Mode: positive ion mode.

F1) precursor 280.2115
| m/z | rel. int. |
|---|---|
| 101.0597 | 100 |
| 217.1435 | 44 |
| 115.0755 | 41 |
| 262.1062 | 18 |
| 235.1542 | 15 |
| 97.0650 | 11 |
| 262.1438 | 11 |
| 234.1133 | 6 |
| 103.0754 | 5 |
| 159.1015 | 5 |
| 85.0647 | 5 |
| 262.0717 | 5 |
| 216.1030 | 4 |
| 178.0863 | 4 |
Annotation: Neutral losses: C2H7N to 235.1542. Low-mass fragments fit 103.0754 C5H11O2+. Formula candidates: C13H30NO5+ (60% of fragment height). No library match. Retention 219 s.

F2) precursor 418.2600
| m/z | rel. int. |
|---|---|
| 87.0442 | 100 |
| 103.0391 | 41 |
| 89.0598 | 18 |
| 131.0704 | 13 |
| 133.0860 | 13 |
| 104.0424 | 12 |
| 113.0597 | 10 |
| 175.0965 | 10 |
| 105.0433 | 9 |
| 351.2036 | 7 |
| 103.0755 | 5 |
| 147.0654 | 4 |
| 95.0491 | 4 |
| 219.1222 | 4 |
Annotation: Low-mass fragments fit 133.0860 C6H13O3+, 131.0704 C6H11O3+, 113.0597 C6H9O2+, 103.0391 C4H7O3+, 89.0598 C4H9O2+, 87.0442 C4H7O2+. Often a marker: 89.0598 (polyethylene glycol unit); isomers are possible. Formula candidates: C24H36NO5+ (85% of fragment height). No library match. Retention 224 s.

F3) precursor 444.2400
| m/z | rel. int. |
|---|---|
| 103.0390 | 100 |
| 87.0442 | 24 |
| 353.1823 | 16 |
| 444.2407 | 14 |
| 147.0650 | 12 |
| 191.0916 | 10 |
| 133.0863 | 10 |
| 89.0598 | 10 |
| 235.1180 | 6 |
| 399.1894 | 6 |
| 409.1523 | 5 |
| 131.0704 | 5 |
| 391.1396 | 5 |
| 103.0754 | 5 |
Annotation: Low-mass fragments fit 133.0863 C6H13O3+, 131.0704 C6H11O3+, 103.0390 C4H7O3+, 89.0598 C4H9O2+, 87.0442 C4H7O2+. Formula candidates: C22H38NO6S+ (75% of fragment height). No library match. Retention 222 s.

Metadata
Source: Pseudo-nitzschia subpacifica
Mass spectrometer: Q-Exactive
Sample metadata: extract: unfiltered; material: culture dissolved organic matter
Project: Pseudonitzschia Metabolomes
Accession: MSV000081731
